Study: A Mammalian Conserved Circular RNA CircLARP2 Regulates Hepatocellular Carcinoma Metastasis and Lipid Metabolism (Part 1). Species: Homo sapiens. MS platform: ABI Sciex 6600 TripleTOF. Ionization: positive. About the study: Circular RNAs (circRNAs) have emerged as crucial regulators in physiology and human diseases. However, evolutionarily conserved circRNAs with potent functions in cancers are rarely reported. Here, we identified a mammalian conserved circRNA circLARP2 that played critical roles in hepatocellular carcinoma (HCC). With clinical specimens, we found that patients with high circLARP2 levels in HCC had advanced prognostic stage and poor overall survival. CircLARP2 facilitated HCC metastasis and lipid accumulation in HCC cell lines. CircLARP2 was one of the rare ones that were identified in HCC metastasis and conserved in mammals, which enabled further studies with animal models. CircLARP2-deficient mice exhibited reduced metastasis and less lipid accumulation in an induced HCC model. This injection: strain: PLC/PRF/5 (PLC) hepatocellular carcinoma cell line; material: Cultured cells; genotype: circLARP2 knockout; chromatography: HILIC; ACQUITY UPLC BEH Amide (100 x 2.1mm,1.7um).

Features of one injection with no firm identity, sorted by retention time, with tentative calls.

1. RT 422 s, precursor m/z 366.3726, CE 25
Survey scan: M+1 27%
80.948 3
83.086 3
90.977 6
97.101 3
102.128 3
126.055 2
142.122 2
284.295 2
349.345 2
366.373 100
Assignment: Ion formula probably C24H48NO+. Confidence 0.56.
Peak formulas, by exact mass: 83.086: C6H11+; 97.101: C7H13+; 102.128: C6H16N+; 142.122: C8H16NO+; 284.295: C18H38NO+ (loss of C6H10); 366.373: precursor

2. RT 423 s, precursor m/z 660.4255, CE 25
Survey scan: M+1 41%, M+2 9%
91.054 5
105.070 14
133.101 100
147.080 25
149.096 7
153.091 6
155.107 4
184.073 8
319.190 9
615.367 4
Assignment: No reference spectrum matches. Tentative formulas, best first: C41H58NO6+ (score 0.36, explains 94%). Fragments with one fitting formula: 149.096 C10H13O+, 147.080 C10H11O+, 133.101 C10H13+, 105.070 C8H9+.

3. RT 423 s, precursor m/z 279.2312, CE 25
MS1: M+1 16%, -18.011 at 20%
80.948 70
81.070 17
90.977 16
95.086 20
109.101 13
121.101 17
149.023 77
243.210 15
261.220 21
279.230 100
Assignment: Composition C18H31O2+; not identified further.

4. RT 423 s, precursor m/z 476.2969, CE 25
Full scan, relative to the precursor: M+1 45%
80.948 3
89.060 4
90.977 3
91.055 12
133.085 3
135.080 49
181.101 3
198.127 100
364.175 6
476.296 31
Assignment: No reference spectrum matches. Formula: undetermined. Fragments with one fitting formula: 135.080 C9H11O+, 91.055 C7H7+.

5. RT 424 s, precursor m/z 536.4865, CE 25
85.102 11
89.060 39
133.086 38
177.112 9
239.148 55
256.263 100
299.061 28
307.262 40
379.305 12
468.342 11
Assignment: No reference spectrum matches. Formula: undetermined. Fragments with one fitting formula: 133.086 C6H13O3+, 89.060 C4H9O2+, 85.102 C6H13+. Often a marker: 133.086 (polyethylene glycol unit), 89.060 (polyethylene glycol unit); isomers are possible. The spectrum may be mixed.

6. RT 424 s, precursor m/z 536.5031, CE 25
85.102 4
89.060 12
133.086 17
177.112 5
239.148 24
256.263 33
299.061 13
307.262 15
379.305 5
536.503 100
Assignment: Ion formula probably C34H66NO3+. The call may need more than this one scan. Confidence 0.67. The spectrum may be mixed.
Peak formulas, by exact mass: 85.102: C6H13+; 256.263: C16H34NO+; 536.503: precursor

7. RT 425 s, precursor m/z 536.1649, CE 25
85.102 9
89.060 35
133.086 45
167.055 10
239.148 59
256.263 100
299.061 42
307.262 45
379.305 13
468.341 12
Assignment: Reads as siloxane background ion. This scan alone may not settle the call. Confidence 0.93. The spectrum may be mixed.

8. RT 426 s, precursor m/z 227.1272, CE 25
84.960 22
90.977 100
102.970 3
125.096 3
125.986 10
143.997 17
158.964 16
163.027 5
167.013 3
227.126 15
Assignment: Ion formula probably C12H19O4+. This ion alone may not settle the call. Much of the strong signal is not assigned to this ion. The spectrum may be mixed.

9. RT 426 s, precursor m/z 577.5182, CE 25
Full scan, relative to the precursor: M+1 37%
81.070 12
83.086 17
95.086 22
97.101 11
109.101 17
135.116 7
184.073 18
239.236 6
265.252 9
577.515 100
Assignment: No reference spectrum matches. Formula: undetermined. Fragments with one fitting formula: 109.101 C8H13+, 97.101 C7H13+, 95.086 C7H11+, 83.086 C6H11+, 81.070 C6H9+.

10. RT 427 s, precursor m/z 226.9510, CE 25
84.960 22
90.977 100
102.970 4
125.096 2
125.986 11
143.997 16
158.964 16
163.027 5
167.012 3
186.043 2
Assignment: Reads as inorganic or metal-containing ion. Confidence 0.80. The spectrum may be mixed.

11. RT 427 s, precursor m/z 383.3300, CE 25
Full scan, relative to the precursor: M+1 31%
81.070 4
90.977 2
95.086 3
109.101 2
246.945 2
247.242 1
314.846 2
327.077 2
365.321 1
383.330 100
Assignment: Composition C27H43O+; not identified further. This scan alone may not settle the call. Confidence 0.98.
Possible structures (probability): 3,5-cholestadien-7-one, CC(C)CCCC(C)C1CCC2C3C(=O)C=C4C=CCCC4(C)C3CCC12C as [M+H]+: 25%; Cholest-4,6-Dien-3-One, CC(C)CCCC(C)C1CCC2C3C=CC4=CC(=O)CCC4(C)C3CCC12C as [M+H]+: 20%; CC(C)CCCC(C)C1CCC2C3C(C=O)=C4C=CCCC4(C)C3CCC12C as [M+H]+: 4%; 7-Oxocholesterol, CC(C)CCCC(C)C1CCC2C3C(=O)C=C4CC(O)CCC4(C)C3CCC12C as [M+H-H2O]+: 3%; not listed: 48%
Peak formulas, by exact mass: 81.070: C6H9+; 95.086: C7H11+; 109.101: C8H13+; 247.242: C18H31+; 365.321: C27H41+ (loss of H2O); 383.330: precursor

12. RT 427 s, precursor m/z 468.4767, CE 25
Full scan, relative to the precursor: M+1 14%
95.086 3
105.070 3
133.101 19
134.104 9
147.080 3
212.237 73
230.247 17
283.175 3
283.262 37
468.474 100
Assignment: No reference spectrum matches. Tentative formulas, best first: C30H62NO2+ (score 0.88, explains 63%). If right, neutral C30H61NO2, [M+H]+. Under C30H62NO2+: peaks explained: 283.262 C18H35O2+, 230.247 C14H32NO+, 212.237 C14H30N+, 133.101 C10H13+, 105.070 C8H9+, 95.086 C7H11+.

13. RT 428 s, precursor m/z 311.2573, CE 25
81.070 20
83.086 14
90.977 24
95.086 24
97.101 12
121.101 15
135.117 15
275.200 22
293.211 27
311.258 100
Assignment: Composition C19H35O3+; not identified further. Likely class: Glycerolipids. Confidence 1.00.
Peak formulas, by exact mass: 81.070: C6H9+; 83.086: C6H11+; 95.086: C7H11+; 97.101: C7H13+; 121.101: C9H13+; 135.117: C10H15+; 311.258: precursor

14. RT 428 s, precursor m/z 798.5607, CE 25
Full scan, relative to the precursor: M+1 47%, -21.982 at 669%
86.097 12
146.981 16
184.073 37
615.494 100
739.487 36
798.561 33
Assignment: Ion formula probably C42H82NNaO9P+. Confidence 0.76.
Peak formulas, by exact mass: 86.097: C5H12N+; 146.981: C2H5NaO4P+; 739.487: C39H73NaO9P+ (loss of C3H9N); 798.561: precursor

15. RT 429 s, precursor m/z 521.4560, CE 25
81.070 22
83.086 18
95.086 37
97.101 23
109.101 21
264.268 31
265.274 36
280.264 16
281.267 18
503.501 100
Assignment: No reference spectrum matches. Formula: undetermined. Fragments with one fitting formula: 109.101 C8H13+, 97.101 C7H13+, 95.086 C7H11+, 83.086 C6H11+, 81.070 C6H9+. The spectrum may be mixed.

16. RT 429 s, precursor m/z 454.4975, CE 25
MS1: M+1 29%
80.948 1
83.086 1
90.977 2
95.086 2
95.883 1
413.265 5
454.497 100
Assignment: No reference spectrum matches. Formula: undetermined. Fragments with one fitting formula: 95.086 C7H11+, 83.086 C6H11+.

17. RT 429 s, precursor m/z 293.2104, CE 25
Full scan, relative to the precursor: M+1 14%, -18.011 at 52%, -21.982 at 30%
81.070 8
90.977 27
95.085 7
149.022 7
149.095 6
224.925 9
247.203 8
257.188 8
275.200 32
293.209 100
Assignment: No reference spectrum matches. Formula: undetermined. Losses from the precursor: H2O to 275.200. Fragments with one fitting formula: 95.085 C7H11+, 81.070 C6H9+.

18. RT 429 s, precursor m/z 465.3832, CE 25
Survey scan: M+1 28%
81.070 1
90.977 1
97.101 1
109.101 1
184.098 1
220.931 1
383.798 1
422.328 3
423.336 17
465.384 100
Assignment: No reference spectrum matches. Tentative formulas, best first: C31H49N2O+ (score 0.87, explains 53%). If right, neutral C31H48N2O, [M+H]+. Under C31H49N2O+: main product ions: 423.336 C28H43N2O+, 109.101 C8H13+, 97.101 C7H13+, 81.070 C6H9+.

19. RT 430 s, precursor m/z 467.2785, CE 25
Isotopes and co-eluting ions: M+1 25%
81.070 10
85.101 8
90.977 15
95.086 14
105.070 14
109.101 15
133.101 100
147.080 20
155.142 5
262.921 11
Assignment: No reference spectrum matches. Tentative formulas, best first: C29H39O5+ (score 0.82, explains 72%). Under C29H39O5+: assigned ions: 155.142 C10H19O+, 147.080 C10H11O+, 133.101 C10H13+, 109.101 C8H13+, 105.070 C8H9+, 95.086 C7H11+, 85.101 C6H13+, 81.070 C6H9+.

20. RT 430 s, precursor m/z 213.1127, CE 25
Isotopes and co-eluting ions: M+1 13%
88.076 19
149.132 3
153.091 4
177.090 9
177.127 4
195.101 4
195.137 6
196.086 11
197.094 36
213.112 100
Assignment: C12H13N4+; most likely C12H12N4 as [M+H]+. No structure assigned.

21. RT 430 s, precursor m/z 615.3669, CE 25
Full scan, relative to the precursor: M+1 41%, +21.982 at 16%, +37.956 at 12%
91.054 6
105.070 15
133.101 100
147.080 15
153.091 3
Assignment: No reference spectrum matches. Tentative formulas, best first: C39H51O6+ (score 0.84, explains 100%). If right, neutral C39H50O6, [M+H]+. Under C39H51O6+: peaks explained: 147.080 C10H11O+, 133.101 C10H13+, 105.070 C8H9+, 91.054 C7H7+.

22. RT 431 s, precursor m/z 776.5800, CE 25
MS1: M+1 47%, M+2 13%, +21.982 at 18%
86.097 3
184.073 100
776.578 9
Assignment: C42H83NO9P+; most likely C42H82NO9P as [M+H]+. No structure assigned. Likely class: Glycerophospholipids. Confidence 0.85.
Peak formulas, by exact mass: 184.073: C5H15NO4P+; 776.578: precursor

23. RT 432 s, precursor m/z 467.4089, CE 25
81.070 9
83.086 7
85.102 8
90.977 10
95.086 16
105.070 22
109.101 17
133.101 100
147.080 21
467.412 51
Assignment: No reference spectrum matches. Tentative formulas, best first: C29H55O4+ (score 0.94, explains 89%). If right, neutral C29H54O4, [M+H]+. Under C29H55O4+: peaks explained: 147.080 C10H11O+, 133.101 C10H13+, 109.101 C8H13+, 105.070 C8H9+, 95.086 C7H11+, 85.102 C6H13+, 83.086 C6H11+, 81.070 C6H9+. The spectrum may be mixed.

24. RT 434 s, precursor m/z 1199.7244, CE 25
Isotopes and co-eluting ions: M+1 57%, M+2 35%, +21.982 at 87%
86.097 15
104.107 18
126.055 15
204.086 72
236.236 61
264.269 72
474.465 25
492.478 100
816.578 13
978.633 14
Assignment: C58H107N2O23+; most likely C58H106N2O23 as [M+H]+. No structure assigned. Confidence 0.92.
Possible structures for C58H106N2O23 [M+H]+ (probability): Gb4Cer d18:1/14:0, CCCCCCCCCCCCCC=CC(O)C(COC1OC(CO)C(OC2OC(CO)C(OC3OC(CO)C(O)C(OC4OC(CO)C(O)C(O)C4NC(C)=O)C3O)C(O)C2O)C(O)C1O)NC(=O)CCCCCCCCCCCCC: 6%; CCCCCCCCCCCC=CC(O)C(COC1OC(CO)C(OC2OC(CO)C(OC3OC(CO)C(O)C(OC4OC(CO)C(O)C(O)C4NC(C)=O)C3O)C(O)C2O)C(O)C1O)NC(=O)CCCCCCCCCCCCCCC (in silico): 4%; not listed: 90%
Peak formulas, by exact mass: 86.097: C5H12N+; 104.107: C5H14NO+; 126.055: C6H8NO2+; 204.086: C8H14NO5+; 264.269: C18H34N+; 492.478: C32H62NO2+

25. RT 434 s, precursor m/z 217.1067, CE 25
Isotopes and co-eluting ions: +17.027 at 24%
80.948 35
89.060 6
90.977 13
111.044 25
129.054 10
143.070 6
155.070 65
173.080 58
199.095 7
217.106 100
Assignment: C10H17O5+; most likely C10H16O5 as [M+H]+. No structure assigned. Confidence 0.79.
Possible structures (probability): Lactone G (AA-DEG), O=C1CCCCC(=O)OCCOCCO1 as [M+H]+: 29%; bis(2-hydroxyethyl) hexanedioate, O=C(CCCCC(=O)OCCO)OCCO as [M+H-H2O]+: 5%; not listed: 66%
Peak formulas, by exact mass: 89.060: C4H9O2+; 111.044: C6H7O2+; 129.054: C6H9O3+ (loss of C4H8O2); 143.070: C7H11O3+ (loss of C3H6O2); 155.070: C8H11O3+ (loss of C2H6O2); 173.080: C8H13O4+ (loss of C2H4O); 217.106: precursor

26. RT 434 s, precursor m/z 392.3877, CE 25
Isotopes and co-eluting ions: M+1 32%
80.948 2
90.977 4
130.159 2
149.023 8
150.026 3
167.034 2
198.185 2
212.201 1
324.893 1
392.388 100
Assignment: Ion formula probably C26H50NO+.

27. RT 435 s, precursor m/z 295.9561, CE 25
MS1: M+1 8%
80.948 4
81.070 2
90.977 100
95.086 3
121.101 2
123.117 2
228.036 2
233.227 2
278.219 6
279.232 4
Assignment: Reads as inorganic or metal-containing ion. Confidence 0.80.

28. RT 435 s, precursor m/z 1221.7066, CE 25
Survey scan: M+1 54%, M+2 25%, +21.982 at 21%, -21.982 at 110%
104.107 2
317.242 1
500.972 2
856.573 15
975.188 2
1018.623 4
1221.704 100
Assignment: Tentatively iGb4Cer d18:1/14:0, CCCCCCCCCCCCCC=CC(O)C(COC1OC(CO)C(OC2OC(CO)C(O)C(OC3OC(CO)C(O)C(OC4OC(CO)C(O)C(O)C4NC(C)=O)C3O)C2O)C(O)C1O)NC(=O)CCCCCCCCCCCCC or a related isomer (C58H106N2O23, [M+Na]+). This ion alone may not settle the call. Confidence 0.52.
Peak formulas, by exact mass: 104.107: C5H14NO+; 1221.704: precursor

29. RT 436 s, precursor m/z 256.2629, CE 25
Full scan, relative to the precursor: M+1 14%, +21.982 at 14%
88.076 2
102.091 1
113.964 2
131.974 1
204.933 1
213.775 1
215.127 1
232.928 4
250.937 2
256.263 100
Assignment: Ion formula probably C16H34NO+. The call may need more than this one scan.

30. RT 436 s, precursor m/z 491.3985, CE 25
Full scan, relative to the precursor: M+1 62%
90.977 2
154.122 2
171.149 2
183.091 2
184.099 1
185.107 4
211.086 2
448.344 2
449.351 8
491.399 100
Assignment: C33H51N2O+; most likely C33H50N2O as [M+H]+. No structure assigned. Confidence 0.81.
Possible structures for C33H50N2O [M+H]+ (probability): CCCCCCCCC=CCCCCCCCC(=O)Nc1ccc(N(c2ccccc2)C(C)C)cc1 (in silico): 13%; not listed: 87%
Peak formulas, by exact mass: 154.122: C9H16NO+; 171.149: C9H19N2O+; 183.091: C12H11N2+; 184.099: C12H12N2+•; 185.107: C12H13N2+; 211.086: C13H11N2O+; 448.344: C30H44N2O+•; 449.351: C30H45N2O+ (loss of C3H6); 491.399: precursor

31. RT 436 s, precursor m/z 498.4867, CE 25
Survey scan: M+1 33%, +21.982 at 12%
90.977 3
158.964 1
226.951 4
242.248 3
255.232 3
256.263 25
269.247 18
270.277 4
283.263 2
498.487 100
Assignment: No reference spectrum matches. Tentative formulas, best first: C31H64NO3+ (score 0.72, explains 38%). If right, neutral C31H63NO3, [M+H]+. Under C31H64NO3+: fragments: 283.263 C18H35O2+, 269.247 C17H33O2+, 256.263 C16H34NO+, 255.232 C16H31O2+, 242.248 C15H32NO+.

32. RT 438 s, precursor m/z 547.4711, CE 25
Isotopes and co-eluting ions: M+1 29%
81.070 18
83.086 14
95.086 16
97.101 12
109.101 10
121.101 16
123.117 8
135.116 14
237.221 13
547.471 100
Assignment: Ion formula probably C35H63O4+.
Peak formulas, by exact mass: 81.070: C6H9+; 83.086: C6H11+; 95.086: C7H11+; 97.101: C7H13+; 109.101: C8H13+; 121.101: C9H13+; 123.117: C9H15+; 135.116: C10H15+; 237.221: C16H29O+; 547.471: precursor

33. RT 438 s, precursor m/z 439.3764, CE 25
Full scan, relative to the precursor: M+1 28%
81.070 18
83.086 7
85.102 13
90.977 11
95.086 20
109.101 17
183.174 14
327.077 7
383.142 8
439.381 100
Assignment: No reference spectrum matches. Tentative formulas, best first: C27H51O4+ (score 0.66, explains 67%). If right, neutral C27H50O4, [M+H]+. Under C27H51O4+: assigned ions: 183.174 C12H23O+, 109.101 C8H13+, 95.086 C7H11+, 85.102 C6H13+, 83.086 C6H11+, 81.070 C6H9+.

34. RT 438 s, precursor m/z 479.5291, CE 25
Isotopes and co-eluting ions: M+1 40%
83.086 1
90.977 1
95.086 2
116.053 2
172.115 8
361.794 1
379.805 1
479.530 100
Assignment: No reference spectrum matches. Formula: undetermined. Fragments with one fitting formula: 95.086 C7H11+, 83.086 C6H11+.
